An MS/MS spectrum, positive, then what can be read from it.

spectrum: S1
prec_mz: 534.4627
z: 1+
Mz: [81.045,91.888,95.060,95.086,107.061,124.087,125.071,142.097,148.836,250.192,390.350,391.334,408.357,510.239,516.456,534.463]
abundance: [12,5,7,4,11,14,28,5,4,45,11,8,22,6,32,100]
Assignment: By mass alone: 142.097 C6H12N3O+, 125.071 C6H9N2O+, 124.087 C6H10N3+, 107.061 C6H7N2+, 95.086 C7H11+, 95.060 C5H7N2+, 81.045 C4H5N2+. Retention time: 10.7 min.

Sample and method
Acquired on: Q Exactive
This injection: method: reverse phase C18, positive ESI, Q Exactive; material: Tomato; extract: methanol-water 1:1
Study: Burger ingredients common human diet
